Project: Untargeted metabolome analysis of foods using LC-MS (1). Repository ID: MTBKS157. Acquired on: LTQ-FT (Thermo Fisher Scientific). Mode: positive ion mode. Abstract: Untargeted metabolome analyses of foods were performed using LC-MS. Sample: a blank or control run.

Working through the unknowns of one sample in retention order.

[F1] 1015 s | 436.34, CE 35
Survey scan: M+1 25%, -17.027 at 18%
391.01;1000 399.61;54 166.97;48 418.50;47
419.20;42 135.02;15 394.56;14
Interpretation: Best ion formula, uncertain: C26H46NO4+. This spectrum alone may not be enough to confirm it.

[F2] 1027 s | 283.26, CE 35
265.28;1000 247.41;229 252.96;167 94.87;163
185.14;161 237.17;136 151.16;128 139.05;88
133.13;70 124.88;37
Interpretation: Best ion formula, uncertain: C18H35O2+. This spectrum alone may not be enough to confirm it.

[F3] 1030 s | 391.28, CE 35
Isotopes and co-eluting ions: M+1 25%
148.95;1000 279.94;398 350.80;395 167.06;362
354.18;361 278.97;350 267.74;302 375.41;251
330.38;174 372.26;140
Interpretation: Best ion formula, uncertain: C24H39O4+. This spectrum alone may not be enough to confirm it.

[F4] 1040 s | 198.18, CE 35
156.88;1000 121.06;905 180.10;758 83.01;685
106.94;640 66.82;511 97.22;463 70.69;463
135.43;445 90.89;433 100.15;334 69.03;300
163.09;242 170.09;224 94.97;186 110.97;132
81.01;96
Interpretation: Best ion formula, uncertain: C12H24NO+. This spectrum alone may not be enough to confirm it.

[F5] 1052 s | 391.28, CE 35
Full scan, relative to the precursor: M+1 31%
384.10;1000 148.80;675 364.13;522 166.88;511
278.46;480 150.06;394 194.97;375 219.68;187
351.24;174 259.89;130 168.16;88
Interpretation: Best ion formula, uncertain: C24H39O4+. This spectrum alone may not be enough to confirm it.

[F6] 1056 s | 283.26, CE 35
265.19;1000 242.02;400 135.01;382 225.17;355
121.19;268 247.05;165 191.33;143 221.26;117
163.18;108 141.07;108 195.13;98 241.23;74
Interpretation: Best ion formula, uncertain: C18H35O2+. This spectrum alone may not be enough to confirm it.

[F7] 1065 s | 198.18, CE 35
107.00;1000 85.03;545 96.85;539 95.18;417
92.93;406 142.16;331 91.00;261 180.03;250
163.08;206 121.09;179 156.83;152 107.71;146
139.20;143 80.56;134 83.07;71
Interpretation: Best ion formula, uncertain: C12H24NO+. This spectrum alone may not be enough to confirm it.

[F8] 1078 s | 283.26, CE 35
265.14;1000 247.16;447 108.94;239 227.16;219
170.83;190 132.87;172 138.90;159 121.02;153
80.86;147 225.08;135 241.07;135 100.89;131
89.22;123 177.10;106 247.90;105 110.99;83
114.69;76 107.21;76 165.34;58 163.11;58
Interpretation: Best ion formula, uncertain: C18H35O2+. This spectrum alone may not be enough to confirm it.

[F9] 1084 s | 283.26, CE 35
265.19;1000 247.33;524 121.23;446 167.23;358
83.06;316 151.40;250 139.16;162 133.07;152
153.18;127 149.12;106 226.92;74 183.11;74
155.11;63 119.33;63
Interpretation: Best ion formula, uncertain: C18H35O2+. This spectrum alone may not be enough to confirm it.

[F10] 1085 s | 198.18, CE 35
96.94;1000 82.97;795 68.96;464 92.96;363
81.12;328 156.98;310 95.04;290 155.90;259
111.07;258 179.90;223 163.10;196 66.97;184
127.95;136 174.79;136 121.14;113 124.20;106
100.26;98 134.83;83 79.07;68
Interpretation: Best ion formula, uncertain: C12H24NO+. This spectrum alone may not be enough to confirm it.

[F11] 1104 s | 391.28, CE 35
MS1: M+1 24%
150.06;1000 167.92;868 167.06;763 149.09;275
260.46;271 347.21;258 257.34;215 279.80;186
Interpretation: Best ion formula, uncertain: C24H39O4+. This spectrum alone may not be enough to confirm it.

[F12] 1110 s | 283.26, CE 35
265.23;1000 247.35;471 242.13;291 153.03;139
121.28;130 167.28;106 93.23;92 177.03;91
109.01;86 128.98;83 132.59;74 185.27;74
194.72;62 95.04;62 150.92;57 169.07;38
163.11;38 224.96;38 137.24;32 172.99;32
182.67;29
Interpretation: Best ion formula, uncertain: C18H35O2+. This scan alone may not settle the call.

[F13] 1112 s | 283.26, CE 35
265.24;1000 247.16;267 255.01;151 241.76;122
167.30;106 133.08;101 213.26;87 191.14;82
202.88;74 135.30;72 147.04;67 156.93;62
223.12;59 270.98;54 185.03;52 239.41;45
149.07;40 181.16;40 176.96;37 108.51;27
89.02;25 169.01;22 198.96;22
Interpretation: Best ion formula, uncertain: C18H35O2+. This scan alone may not settle the call.

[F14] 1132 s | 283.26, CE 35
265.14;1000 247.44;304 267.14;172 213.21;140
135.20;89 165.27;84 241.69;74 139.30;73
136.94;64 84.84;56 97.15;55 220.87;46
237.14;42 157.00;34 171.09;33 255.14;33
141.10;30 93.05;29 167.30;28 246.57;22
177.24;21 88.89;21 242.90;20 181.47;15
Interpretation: Best ion formula, uncertain: C18H35O2+. This spectrum alone may not be enough to confirm it.

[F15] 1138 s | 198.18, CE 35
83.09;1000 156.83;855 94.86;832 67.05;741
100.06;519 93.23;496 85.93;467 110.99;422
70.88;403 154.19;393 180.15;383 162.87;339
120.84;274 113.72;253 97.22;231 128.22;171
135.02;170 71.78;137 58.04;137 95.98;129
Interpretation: Best ion formula, uncertain: C12H24NO+. This spectrum alone may not be enough to confirm it.

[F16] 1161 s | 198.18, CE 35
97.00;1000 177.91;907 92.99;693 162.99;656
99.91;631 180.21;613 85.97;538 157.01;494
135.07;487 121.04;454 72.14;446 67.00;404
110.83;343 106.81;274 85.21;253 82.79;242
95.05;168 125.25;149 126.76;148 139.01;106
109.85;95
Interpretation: Best ion formula, uncertain: C12H24NO+. This spectrum alone may not be enough to confirm it.
